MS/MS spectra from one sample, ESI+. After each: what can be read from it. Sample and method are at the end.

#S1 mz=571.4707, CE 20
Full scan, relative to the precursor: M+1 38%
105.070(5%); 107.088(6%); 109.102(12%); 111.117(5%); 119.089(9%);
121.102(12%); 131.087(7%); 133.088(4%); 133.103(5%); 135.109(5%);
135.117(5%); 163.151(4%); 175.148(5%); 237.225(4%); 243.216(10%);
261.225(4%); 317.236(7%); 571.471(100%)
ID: Tentative composition C37H63O4+. A better scan would help confirm this. Retention time: 3.6 min.

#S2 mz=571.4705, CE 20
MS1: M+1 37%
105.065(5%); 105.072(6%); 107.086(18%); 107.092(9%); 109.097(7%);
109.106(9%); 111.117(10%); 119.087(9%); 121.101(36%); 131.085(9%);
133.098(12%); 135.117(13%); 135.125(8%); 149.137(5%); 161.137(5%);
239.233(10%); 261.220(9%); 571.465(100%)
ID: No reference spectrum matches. No formula scored well. Low-mass fragments fit 135.117 C10H15+, 131.085 C10H11+, 121.101 C9H13+, 111.117 C8H15+, 107.086 C8H11+, 105.065 C3H9N2O2+. Retention time: 3.6 min.

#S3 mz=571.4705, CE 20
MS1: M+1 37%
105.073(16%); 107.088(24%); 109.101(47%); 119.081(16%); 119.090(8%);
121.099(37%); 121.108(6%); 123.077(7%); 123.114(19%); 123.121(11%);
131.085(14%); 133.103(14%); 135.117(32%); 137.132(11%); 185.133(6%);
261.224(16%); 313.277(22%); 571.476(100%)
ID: Tentative composition C37H63O4+. A better scan would help confirm this. Retention time: 3.6 min.

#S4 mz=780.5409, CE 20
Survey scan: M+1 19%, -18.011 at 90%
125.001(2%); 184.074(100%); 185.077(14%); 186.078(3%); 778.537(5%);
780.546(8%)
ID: Probably PC 36:6, C44H76NO8P, as [M+H]+. The selected precursor is its M+2 isotope peak. Retention time: 3.6 min.

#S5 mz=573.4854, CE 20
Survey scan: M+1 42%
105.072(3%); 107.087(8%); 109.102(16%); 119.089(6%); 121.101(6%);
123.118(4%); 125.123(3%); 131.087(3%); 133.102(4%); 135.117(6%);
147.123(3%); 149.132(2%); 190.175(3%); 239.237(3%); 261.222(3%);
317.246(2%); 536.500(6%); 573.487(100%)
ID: Tentative composition C37H65O4+. A better scan would help confirm this. Retention time: 3.6 min.
Peak assignments: m/z 109.102 C8H13+ | m/z 121.101 C9H13+ | m/z 123.118 C9H15+ | m/z 133.102 C10H13+ | m/z 135.117 C10H15+ | m/z 149.132 C11H17+ | m/z 239.237 C16H31O+ | m/z 261.222 C18H29O+ | m/z 317.246 C21H33O2+ | m/z 573.487 C37H65O4+ (precursor)

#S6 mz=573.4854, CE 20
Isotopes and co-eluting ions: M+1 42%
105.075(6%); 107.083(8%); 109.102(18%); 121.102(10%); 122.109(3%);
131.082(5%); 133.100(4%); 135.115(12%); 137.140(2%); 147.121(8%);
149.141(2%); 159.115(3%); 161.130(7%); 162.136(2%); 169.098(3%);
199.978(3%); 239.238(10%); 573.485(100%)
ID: Tentative composition C37H65O4+. Retention time: 3.7 min.

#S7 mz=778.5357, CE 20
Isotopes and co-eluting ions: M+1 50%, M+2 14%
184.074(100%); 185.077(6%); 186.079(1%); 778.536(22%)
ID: Ion C44H77NO8P+, likely [M+H]+ of C44H76NO8P; structure open. Class: Glycerophospholipids. Retention time: 3.7 min.
Peak assignments: m/z 184.074 C5H15NO4P+ | m/z 778.536 C44H77NO8P+ (precursor)

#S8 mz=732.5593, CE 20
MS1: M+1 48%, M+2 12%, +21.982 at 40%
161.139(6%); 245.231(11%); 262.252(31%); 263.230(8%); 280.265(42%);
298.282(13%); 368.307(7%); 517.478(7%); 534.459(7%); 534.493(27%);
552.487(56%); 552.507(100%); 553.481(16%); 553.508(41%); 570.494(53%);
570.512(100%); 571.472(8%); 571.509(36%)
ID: Ion C40H78NO10+, likely [M+H]+ of C40H77NO10; structure open. A better scan would help confirm this. Retention time: 3.7 min.
Peak assignments: m/z 262.252 C18H32N+ | m/z 280.265 C18H34NO+ | m/z 552.487 C38H64O2+• | m/z 553.481 C34H65O5+ | m/z 570.512 C34H68NO5+ | m/z 571.472 C37H63O4+ | m/z 571.509 C38H67O3+

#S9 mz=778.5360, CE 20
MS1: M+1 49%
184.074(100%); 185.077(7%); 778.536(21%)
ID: Ion C44H77NO8P+, likely [M+H]+ of C44H76NO8P; structure open. Class: Glycerophospholipids. Retention time: 3.7 min.
Peak assignments: m/z 184.074 C5H15NO4P+ | m/z 778.536 C44H77NO8P+ (precursor)

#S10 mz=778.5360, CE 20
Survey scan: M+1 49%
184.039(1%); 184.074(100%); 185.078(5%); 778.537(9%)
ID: Ion C44H77NO8P+, likely [M+H]+ of C44H76NO8P; structure open. Class: Glycerophospholipids. Retention time: 3.7 min.
Peak assignments: m/z 184.074 C5H15NO4P+ | m/z 778.537 C44H77NO8P+ (precursor)

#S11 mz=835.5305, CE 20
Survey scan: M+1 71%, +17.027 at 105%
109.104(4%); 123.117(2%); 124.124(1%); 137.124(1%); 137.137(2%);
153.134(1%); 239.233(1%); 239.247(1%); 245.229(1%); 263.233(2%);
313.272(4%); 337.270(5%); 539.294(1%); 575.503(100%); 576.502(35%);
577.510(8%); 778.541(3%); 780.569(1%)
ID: A weak lead: PI 34:2, C43H79O13P, [M+H]+. Retention time: 3.7 min.
Peak assignments: m/z 575.503 C37H67O4+

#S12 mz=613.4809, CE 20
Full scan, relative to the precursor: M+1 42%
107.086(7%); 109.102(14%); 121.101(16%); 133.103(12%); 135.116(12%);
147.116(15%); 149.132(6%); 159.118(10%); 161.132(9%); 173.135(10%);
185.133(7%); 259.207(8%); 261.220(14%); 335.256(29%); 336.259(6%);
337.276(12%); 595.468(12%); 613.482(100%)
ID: Ion formula C39H65O5+; adduct and structure open. Retention time: 3.8 min.
Peak assignments: m/z 107.086 C8H11+ | m/z 109.102 C8H13+ | m/z 121.101 C9H13+ | m/z 135.116 C10H15+ | m/z 147.116 C11H15+ | m/z 149.132 C11H17+ | m/z 159.118 C12H15+ | m/z 161.132 C12H17+ | m/z 185.133 C14H17+ | m/z 259.207 C18H27O+ | m/z 261.220 C18H29O+ | m/z 337.276 C21H37O3+ | m/z 595.468 C39H63O4+ | m/z 613.482 C39H65O5+ (precursor)

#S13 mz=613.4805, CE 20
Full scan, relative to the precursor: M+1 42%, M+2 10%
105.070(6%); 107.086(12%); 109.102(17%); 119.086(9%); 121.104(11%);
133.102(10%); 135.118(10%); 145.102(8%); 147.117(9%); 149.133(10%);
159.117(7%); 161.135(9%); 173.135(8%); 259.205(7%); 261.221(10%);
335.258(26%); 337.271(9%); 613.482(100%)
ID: Ion C39H65O5+, likely [M+H]+ of C39H64O5; structure open. Retention time: 3.8 min.
Peak assignments: m/z 105.070 C8H9+ | m/z 107.086 C8H11+ | m/z 109.102 C8H13+ | m/z 119.086 C9H11+ | m/z 133.102 C10H13+ | m/z 145.102 C11H13+ | m/z 147.117 C11H15+ | m/z 149.133 C11H17+ | m/z 159.117 C12H15+ | m/z 259.205 C18H27O+ | m/z 261.221 C18H29O+ | m/z 335.258 C21H35O3+ | m/z 613.482 C39H65O5+ (precursor)

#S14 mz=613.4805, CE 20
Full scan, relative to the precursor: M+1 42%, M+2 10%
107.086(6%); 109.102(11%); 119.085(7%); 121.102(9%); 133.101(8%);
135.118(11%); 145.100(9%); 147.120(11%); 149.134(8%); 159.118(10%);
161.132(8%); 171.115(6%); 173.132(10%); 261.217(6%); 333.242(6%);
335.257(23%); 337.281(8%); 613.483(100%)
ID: Ion C39H65O5+, likely [M+H]+ of C39H64O5; structure open. Retention time: 3.8 min.

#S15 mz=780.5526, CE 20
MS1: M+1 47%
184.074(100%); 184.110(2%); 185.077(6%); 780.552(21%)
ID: Ion C44H79NO8P+, likely [M+H]+ of C44H78NO8P; structure open. Class: Glycerophospholipids. Retention time: 3.8 min.
Peak assignments: m/z 184.074 C5H15NO4P+ | m/z 780.552 C44H79NO8P+ (precursor)

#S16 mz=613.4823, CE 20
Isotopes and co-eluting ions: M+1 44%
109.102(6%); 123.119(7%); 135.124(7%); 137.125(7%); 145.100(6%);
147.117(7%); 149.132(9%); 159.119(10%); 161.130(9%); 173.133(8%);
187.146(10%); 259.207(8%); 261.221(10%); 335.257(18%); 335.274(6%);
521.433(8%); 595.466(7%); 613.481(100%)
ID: Tentative composition C39H65O5+. Retention time: 3.8 min.

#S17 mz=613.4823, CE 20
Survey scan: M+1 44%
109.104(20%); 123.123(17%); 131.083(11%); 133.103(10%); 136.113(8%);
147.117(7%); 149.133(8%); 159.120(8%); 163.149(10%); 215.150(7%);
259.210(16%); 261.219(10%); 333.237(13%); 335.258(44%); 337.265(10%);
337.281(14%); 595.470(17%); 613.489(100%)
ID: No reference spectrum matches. No formula scored well. Low-mass fragments fit 163.149 C12H19+, 149.133 C11H17+, 147.117 C11H15+. Retention time: 3.8 min.

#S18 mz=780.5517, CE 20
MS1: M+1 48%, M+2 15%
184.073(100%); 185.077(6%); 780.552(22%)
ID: Ion C44H79NO8P+, likely [M+H]+ of C44H78NO8P; structure open. Class: Glycerophospholipids. A better scan would help confirm this. Retention time: 3.9 min.
Peak assignments: m/z 184.073 C5H15NO4P+ | m/z 780.552 C44H79NO8P+ (precursor)

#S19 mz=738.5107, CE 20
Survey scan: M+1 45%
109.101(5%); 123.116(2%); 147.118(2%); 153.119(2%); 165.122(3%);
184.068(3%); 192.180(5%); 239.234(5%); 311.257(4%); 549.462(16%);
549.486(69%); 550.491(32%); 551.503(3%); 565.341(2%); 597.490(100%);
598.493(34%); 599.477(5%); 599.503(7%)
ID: A weak lead: PE 36:5, C41H72NO8P, [M+H]+. Retention time: 3.9 min.
Peak assignments: m/z 109.101 C8H13+ | m/z 311.257 C19H35O3+ | m/z 549.486 C35H65O4+ | m/z 597.490 C39H65O4+ | m/z 599.477 C35H68O5P+ | m/z 599.503 C39H67O4+

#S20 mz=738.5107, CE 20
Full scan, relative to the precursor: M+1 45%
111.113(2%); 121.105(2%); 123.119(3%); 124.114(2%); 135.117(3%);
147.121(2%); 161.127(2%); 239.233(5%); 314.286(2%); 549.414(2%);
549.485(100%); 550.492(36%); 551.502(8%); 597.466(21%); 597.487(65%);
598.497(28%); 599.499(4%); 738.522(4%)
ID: Ion C41H73NO8P+, likely [M+H]+ of C41H72NO8P; structure open. Class: Glycerophospholipids. A better scan would help confirm this. Retention time: 3.9 min.
Peak assignments: m/z 549.485 C35H65O4+ | m/z 551.502 C35H67O4+ | m/z 597.466 C35H66O5P+ | m/z 598.497 C35H69NO4P+

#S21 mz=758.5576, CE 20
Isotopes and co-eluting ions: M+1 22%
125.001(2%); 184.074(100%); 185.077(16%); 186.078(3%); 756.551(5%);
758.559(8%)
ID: Probably PC 34:3, C42H78NO8P, as [M+H]+. The selected precursor is its M+2 isotope peak. Retention time: 3.9 min.

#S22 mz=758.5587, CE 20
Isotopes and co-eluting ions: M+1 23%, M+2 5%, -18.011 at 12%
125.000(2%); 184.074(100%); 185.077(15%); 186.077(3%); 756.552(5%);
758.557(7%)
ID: Probably PC 34:3, C42H78NO8P, as [M+H]+. The selected precursor is its M+2 isotope peak. Retention time: 4.0 min.

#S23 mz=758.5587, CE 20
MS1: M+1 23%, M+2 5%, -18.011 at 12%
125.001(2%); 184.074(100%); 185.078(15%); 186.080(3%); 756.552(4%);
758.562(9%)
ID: Probably PC 34:3, C42H78NO8P, as [M+H]+. The selected precursor is its M+2 isotope peak. Retention time: 4.0 min.

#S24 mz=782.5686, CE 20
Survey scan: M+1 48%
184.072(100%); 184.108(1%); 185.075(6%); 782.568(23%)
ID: Tentative composition C44H81NO8P+. Class: Glycerophospholipids. Retention time: 4.1 min.
Peak assignments: m/z 184.072 C9H12O4+• | m/z 782.568 C44H81NO8P+ (precursor)

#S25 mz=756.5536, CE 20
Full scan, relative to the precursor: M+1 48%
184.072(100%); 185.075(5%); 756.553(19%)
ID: Ion formula C42H79NO8P+; adduct and structure open. Retention time: 4.1 min.

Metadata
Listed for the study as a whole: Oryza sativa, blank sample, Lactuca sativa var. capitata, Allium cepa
Acquired on: Waters Xevo G2 Q-Tof
Run details: tissue: leaf, stem; growth med: soil (promix and vermiculite); cultivar: Good smile; organism: Helianthus annuus
Study: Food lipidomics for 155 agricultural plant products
